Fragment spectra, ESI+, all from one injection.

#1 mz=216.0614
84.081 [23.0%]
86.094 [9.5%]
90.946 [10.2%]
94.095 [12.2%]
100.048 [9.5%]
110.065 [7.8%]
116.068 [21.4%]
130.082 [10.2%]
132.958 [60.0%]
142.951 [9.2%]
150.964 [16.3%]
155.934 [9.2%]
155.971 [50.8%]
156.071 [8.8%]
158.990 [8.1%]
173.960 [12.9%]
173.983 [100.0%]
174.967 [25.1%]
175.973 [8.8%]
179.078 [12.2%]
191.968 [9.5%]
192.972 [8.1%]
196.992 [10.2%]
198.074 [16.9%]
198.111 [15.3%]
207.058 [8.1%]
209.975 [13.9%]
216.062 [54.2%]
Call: Fragments with one fitting formula: 100.048 C3H6N3O+. No confident formula. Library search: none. Retention time: 1.2 min.

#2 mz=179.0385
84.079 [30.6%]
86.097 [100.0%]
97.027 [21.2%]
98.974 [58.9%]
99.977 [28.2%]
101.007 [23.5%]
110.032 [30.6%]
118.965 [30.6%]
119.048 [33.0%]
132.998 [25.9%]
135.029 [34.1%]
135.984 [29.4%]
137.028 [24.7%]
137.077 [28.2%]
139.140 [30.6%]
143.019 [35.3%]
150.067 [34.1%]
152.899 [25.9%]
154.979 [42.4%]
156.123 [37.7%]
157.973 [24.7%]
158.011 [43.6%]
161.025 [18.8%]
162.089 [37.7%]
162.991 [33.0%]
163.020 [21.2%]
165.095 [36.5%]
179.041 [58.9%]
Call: Precursor loses C2H2O to 137.028. No confident formula. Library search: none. Retention time: 1.3 min.

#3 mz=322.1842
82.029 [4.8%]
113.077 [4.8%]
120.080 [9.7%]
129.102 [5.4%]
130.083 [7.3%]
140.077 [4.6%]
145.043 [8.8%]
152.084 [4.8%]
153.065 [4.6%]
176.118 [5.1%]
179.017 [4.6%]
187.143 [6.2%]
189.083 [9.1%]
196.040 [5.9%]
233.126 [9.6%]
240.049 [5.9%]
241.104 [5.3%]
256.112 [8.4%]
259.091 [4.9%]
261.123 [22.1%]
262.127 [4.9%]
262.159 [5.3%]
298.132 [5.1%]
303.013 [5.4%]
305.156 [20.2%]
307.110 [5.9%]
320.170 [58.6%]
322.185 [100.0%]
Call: Precursor loses NH3 to 305.156. Fragments with one fitting formula: 82.029 C4H4NO+. No confident formula. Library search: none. Retention time: 1.2 min.

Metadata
Organism: Mus musculus
Acquired on: maXis
Preparation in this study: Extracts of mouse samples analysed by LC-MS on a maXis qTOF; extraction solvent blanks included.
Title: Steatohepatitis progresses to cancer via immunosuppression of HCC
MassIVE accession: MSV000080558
